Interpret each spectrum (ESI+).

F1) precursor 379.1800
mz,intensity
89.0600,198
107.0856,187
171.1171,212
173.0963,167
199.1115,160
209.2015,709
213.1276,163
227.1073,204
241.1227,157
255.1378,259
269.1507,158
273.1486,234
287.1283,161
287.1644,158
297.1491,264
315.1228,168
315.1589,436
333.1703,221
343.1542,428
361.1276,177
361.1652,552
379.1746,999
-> Probably not a sample metabolite as such: calcium adduct ion, CaC16H34NO4Cl+. Retention time: 350 s.

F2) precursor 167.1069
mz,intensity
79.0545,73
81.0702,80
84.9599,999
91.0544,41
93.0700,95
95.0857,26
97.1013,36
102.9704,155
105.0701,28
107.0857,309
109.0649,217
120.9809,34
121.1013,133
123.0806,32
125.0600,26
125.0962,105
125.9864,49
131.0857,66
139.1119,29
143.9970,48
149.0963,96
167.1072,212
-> Ion C10H15O2+, likely [M+H]+ of C10H14O2; structure open. Much of the strong signal is not assigned to this ion. Retention time: 355 s.

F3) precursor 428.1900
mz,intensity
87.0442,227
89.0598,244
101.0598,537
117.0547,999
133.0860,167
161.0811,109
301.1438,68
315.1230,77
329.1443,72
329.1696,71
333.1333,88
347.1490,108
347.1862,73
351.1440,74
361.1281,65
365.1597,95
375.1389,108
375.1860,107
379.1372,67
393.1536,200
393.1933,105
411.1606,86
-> Ion C20H30NO9+, likely [M+NH4]+ of C20H26O9; structure open. A better scan would help confirm this. Retention time: 357 s.
Peak assignments: 393.1536 = C20H25O8+ | 365.1597 = C19H25O7+ | 361.1281 = C19H21O7+ | 351.1440 = C18H23O7+ | 347.1490 = C19H23O6+ | 333.1333 = C18H21O6+ | 315.1230 = C18H19O5+ | 301.1438 = C18H21O4+ | 161.0811 = C7H13O4+ | 133.0860 = C6H13O3+ | 117.0547 = C5H9O3+ | 101.0598 = C5H9O2+ | 89.0598 = C4H9O2+ | 87.0442 = C4H7O2+

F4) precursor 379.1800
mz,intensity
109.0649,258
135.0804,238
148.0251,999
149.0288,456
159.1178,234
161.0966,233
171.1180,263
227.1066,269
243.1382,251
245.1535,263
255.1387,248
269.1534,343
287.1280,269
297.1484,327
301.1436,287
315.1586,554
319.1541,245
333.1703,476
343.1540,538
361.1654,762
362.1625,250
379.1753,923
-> Probably not a sample metabolite as such: calcium adduct ion, CaC16H34NO4Cl+. Retention time: 361 s.

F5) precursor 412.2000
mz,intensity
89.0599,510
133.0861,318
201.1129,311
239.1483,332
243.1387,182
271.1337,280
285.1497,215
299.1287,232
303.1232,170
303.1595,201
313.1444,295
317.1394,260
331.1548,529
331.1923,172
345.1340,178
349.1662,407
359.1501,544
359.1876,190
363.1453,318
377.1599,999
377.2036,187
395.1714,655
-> Fragments with one fitting formula: 133.0861 C6H13O3+, 89.0599 C4H9O2+. Often a marker: 133.0861 (polyethylene glycol unit), 89.0599 (polyethylene glycol unit); isomers are possible. No confident formula. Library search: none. Retention time: 369 s.

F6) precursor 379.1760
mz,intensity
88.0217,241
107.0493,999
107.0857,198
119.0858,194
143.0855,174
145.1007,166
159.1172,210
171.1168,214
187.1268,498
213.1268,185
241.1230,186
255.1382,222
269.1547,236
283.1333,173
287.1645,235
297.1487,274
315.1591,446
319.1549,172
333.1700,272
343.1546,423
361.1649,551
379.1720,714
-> Mass differences fit H2O to 361.1649, 2 H2O to 343.1546, CH2O2 to 333.1700, CH2O2 + H2O to 315.1591. Fragments with one fitting formula: 171.1168 C13H15+, 159.1172 C12H15+, 143.0855 C11H11+, 119.0858 C9H11+, 107.0857 C8H11+, 107.0493 C7H7O+. No confident formula. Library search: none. Retention time: 374 s.

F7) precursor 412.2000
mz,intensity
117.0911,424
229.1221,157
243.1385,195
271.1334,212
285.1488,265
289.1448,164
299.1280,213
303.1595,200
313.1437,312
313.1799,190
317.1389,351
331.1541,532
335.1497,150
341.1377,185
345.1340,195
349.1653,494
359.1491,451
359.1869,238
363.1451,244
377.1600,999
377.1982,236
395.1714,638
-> Fragments with one fitting formula: 117.0911 C6H13O2+. No confident formula. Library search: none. Retention time: 376 s.

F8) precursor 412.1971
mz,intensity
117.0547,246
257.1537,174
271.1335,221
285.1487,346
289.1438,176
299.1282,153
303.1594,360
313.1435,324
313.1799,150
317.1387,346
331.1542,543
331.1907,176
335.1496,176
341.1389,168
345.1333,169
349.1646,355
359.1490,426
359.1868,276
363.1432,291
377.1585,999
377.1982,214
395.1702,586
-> Ion C20H30NO8+, likely [M+NH4]+ of C20H26O8; structure open. Retention time: 382 s.
Peak assignments: 395.1702 = C20H27O8+ | 363.1432 = C19H23O7+ | 359.1490 = C20H23O6+ | 349.1646 = C19H25O6+ | 345.1333 = C19H21O6+ | 341.1389 = C20H21O5+ | 335.1496 = C18H23O6+ | 331.1542 = C19H23O5+ | 317.1387 = C18H21O5+ | 313.1435 = C19H21O4+ | 303.1594 = C18H23O4+ | 299.1282 = C18H19O4+ | 289.1438 = C17H21O4+ | 285.1487 = C18H21O3+ | 271.1335 = C17H19O3+ | 257.1537 = C17H21O2+ | 117.0547 = C5H9O3+

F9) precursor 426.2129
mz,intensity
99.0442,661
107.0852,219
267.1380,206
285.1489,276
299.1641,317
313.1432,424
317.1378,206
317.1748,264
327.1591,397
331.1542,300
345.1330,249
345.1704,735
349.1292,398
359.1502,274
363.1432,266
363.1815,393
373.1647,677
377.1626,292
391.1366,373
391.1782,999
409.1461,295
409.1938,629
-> Ion C21H32NO8+, likely [M+NH4]+ of C21H28O8; structure open. Retention time: 382 s.
Peak assignments: 373.1647 = C21H25O6+ | 363.1815 = C20H27O6+ | 363.1432 = C19H23O7+ | 359.1502 = C20H23O6+ | 349.1292 = C18H21O7+ | 345.1704 = C20H25O5+ | 345.1330 = C19H21O6+ | 331.1542 = C19H23O5+ | 327.1591 = C20H23O4+ | 317.1748 = C19H25O4+ | 317.1378 = C18H21O5+ | 313.1432 = C19H21O4+ | 299.1641 = C19H23O3+ | 285.1489 = C18H21O3+ | 267.1380 = C18H19O2+ | 107.0852 = C8H11+ | 99.0442 = C5H7O2+

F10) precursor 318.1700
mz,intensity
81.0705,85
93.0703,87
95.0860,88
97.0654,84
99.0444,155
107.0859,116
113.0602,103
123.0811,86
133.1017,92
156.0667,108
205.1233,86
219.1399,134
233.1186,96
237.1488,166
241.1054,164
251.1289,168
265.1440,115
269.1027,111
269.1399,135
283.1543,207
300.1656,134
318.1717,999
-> Tentative composition C18H24NO4+. Retention time: 388 s.
Peak assignments: 318.1717 = precursor | 265.1440 = C15H21O4+ | 251.1289 = C14H19O4+ | 237.1488 = C14H21O3+ | 205.1233 = C13H17O2+ | 156.0667 = C7H10NO3+ | 133.1017 = C10H13+ | 123.0811 = C8H11O+ | 113.0602 = C6H9O2+ | 107.0859 = C8H11+ | 99.0444 = C5H7O2+ | 97.0654 = C6H9O+ | 95.0860 = C7H11+ | 93.0703 = C7H9+ | 81.0705 = C6H9+

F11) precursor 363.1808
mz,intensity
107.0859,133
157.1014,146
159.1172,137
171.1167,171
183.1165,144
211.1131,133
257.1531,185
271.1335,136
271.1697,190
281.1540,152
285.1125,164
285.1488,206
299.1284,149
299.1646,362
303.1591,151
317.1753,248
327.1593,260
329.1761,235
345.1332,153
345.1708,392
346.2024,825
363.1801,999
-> Ion C20H27O6+, likely [M+H]+ of C20H26O6; structure open. Retention time: 392 s.
Peak assignments: 363.1801 = precursor | 345.1708 = C20H25O5+ | 327.1593 = C20H23O4+ | 317.1753 = C19H25O4+ | 303.1591 = C18H23O4+ | 299.1646 = C19H23O3+ | 299.1284 = C18H19O4+ | 285.1488 = C18H21O3+ | 285.1125 = C17H17O4+ | 281.1540 = C19H21O2+ | 271.1697 = C18H23O2+ | 271.1335 = C17H19O3+ | 257.1531 = C17H21O2+ | 183.1165 = C14H15+ | 171.1167 = C13H15+ | 159.1172 = C12H15+ | 157.1014 = C12H13+ | 107.0859 = C8H11+

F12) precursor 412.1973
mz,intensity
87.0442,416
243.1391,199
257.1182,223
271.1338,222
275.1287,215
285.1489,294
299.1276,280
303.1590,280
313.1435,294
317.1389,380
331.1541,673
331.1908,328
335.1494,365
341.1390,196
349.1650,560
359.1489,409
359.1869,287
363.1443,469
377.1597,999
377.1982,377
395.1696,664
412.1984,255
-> Ion C20H30NO8+, likely [M+NH4]+ of C20H26O8; structure open. A better scan would help confirm this. Retention time: 394 s.
Peak assignments: 412.1984 = precursor | 395.1696 = C20H27O8+ | 377.1597 = C20H25O7+ | 363.1443 = C19H23O7+ | 359.1489 = C20H23O6+ | 349.1650 = C19H25O6+ | 341.1390 = C20H21O5+ | 335.1494 = C18H23O6+ | 331.1541 = C19H23O5+ | 317.1389 = C18H21O5+ | 313.1435 = C19H21O4+ | 303.1590 = C18H23O4+ | 299.1276 = C18H19O4+ | 285.1489 = C18H21O3+ | 275.1287 = C16H19O4+ | 271.1338 = C17H19O3+ | 243.1391 = C16H19O2+ | 87.0442 = C4H7O2+

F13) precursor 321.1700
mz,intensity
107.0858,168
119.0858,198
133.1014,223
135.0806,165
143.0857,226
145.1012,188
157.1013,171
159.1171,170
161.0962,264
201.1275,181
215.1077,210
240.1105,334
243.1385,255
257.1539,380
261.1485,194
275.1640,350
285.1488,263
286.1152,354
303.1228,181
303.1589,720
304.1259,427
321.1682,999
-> Ion C18H25O5+, likely [M+H]+ of C18H24O5; structure open. Retention time: 399 s.
Peak assignments: 321.1682 = precursor | 303.1589 = C18H23O4+ | 285.1488 = C18H21O3+ | 275.1640 = C17H23O3+ | 261.1485 = C16H21O3+ | 257.1539 = C17H21O2+ | 243.1385 = C16H19O2+ | 215.1077 = C14H15O2+ | 201.1275 = C14H17O+ | 161.0962 = C11H13O+ | 159.1171 = C12H15+ | 157.1013 = C12H13+ | 145.1012 = C11H13+ | 143.0857 = C11H11+ | 135.0806 = C9H11O+ | 133.1014 = C10H13+ | 119.0858 = C9H11+ | 107.0858 = C8H11+

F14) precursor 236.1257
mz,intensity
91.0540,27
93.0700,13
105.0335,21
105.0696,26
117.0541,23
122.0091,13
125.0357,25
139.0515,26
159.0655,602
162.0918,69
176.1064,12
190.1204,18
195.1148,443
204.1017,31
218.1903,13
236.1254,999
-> Tentative composition C11H19NNaO3+. Retention time: 406 s.
Peak assignments: 236.1254 = precursor | 162.0918 = C10H12NO+ | 105.0696 = C8H9+ | 91.0540 = C7H7+

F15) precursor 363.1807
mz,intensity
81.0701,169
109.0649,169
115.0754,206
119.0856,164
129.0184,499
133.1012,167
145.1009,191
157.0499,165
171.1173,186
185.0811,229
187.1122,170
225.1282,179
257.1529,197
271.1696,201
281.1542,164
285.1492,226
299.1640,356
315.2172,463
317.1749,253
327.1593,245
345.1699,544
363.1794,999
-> Ion C20H27O6+, likely [M+H]+ of C20H26O6; structure open. A better scan would help confirm this. Retention time: 411 s.
Peak assignments: 363.1794 = precursor | 345.1699 = C20H25O5+ | 327.1593 = C20H23O4+ | 317.1749 = C19H25O4+ | 299.1640 = C19H23O3+ | 285.1492 = C18H21O3+ | 281.1542 = C19H21O2+ | 271.1696 = C18H23O2+ | 225.1282 = C16H17O+ | 187.1122 = C13H15O+ | 185.0811 = C9H13O4+ | 171.1173 = C13H15+ | 157.0499 = C7H9O4+ | 145.1009 = C11H13+ | 133.1012 = C10H13+ | 129.0184 = C5H5O4+ | 119.0856 = C9H11+ | 115.0754 = C6H11O2+ | 109.0649 = C7H9O+ | 81.0701 = C6H9+

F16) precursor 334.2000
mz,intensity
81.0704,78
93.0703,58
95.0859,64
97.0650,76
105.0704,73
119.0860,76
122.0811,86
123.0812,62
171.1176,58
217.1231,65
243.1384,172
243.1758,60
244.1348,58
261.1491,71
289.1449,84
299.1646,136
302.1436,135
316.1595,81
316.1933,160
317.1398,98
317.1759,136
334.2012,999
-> Fragments with one fitting formula: 122.0811 C4H12NO3+, 119.0860 C9H11+, 105.0704 C8H9+, 97.0650 C6H9O+, 95.0859 C7H11+, 93.0703 C7H9+, 81.0704 C6H9+. No confident formula. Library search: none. Retention time: 418 s.

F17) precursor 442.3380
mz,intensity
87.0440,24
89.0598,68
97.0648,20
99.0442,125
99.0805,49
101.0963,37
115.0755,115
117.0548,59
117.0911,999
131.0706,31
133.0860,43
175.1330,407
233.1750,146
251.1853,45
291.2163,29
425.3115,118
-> [M+NH4]+ of C21H44O8, probably PPG (7), CC(O)COC(C)COC(C)COC(C)COC(C)COC(C)COC(C)CO. Class: Organooxygen compounds. Retention time: 425 s.
Peak assignments: 425.3115 = C21H45O8+ | 251.1853 = C12H27O5+ | 233.1750 = C12H25O4+ | 175.1330 = C9H19O3+ | 133.0860 = C6H13O3+ | 117.0911 = C6H13O2+ | 117.0548 = C5H9O3+ | 115.0755 = C6H11O2+ | 99.0805 = C6H11O+ | 99.0442 = C5H7O2+ | 89.0598 = C4H9O2+ (*COC(C)CO)
Chance of each structure for C21H44O8 [M+NH4]+: PPG (7), CC(O)COC(C)COC(C)COC(C)COC(C)COC(C)COC(C)CO 0.74 | CC(O)COCC(C)OCC(C)OCC(C)OCC(C)OCC(C)OCC(C)O 0.04 | not listed 0.22

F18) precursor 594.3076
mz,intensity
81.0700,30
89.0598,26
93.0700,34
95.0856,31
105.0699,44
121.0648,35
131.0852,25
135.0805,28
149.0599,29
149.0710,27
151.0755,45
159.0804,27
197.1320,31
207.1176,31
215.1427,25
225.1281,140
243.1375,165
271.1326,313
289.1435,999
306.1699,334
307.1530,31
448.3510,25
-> Formula candidates: C34H44NO8+ (score 0.62, explains 91%). Under C34H44NO8+: peaks explained: 306.1699 C17H24NO4+, 289.1435 C17H21O4+, 271.1326 C17H19O3+, 243.1375 C16H19O2+, 225.1281 C16H17O+, 151.0755 C9H11O2+, 105.0699 C8H9+. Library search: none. Retention time: 431 s.

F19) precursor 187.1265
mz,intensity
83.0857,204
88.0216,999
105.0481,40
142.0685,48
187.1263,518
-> [M+H]+ of C9H18N2S, probably 3-cyclohexyl-1,1-dimethylthiourea, CN(C)C(=S)NC1CCCCC1. Retention time: 434 s.
Peak assignments: 187.1263 = precursor | 142.0685 = C7H12NS+ | 88.0216 = C3H6NS+ | 83.0857 = C6H11+ (*C1CCCCC1)
Chance of each structure for C9H18N2S [M+H]+: 3-cyclohexyl-1,1-dimethylthiourea, CN(C)C(=S)NC1CCCCC1 0.76 | not listed 0.24

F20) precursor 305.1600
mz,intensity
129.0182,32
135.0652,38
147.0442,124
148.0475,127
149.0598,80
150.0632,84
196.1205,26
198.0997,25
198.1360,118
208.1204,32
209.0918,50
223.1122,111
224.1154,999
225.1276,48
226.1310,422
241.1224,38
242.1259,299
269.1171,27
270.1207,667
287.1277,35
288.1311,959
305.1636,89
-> The ion is C14H25O7+. A better scan would help confirm this. Much of the strong signal is not assigned to this ion. Retention time: 434 s.

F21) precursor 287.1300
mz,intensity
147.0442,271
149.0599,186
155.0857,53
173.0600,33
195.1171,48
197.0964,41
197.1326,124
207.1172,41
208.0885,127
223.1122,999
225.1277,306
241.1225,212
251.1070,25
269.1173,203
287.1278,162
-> Tentative composition C17H19O4+. Retention time: 434 s.
Peak assignments: 287.1278 = precursor | 269.1173 = C17H17O3+ | 241.1225 = C16H17O2+ | 225.1277 = C16H17O+ | 223.1122 = C16H15O+ | 208.0885 = C15H12O+• | 207.1172 = C16H15+ | 197.1326 = C15H17+ | 197.0964 = C14H13O+ | 195.1171 = C15H15+ | 155.0857 = C12H11+ | 149.0599 = C9H9O2+ | 147.0442 = C9H7O2+

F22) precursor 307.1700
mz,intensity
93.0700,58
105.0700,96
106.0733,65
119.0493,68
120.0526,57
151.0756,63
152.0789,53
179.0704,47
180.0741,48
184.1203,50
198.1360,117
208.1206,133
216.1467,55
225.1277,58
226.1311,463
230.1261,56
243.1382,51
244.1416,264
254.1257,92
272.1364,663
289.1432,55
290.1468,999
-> Fragments with one fitting formula: 151.0756 C9H11O2+, 105.0700 C8H9+, 93.0700 C7H9+. No confident formula. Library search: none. Retention time: 436 s.

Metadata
Source given for the study: environmental samples
Acquired on: Q Exactive
Material: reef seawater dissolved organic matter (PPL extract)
Setting: coral reef, Moorea
Extract: solid-phase extraction (PPL)
Project: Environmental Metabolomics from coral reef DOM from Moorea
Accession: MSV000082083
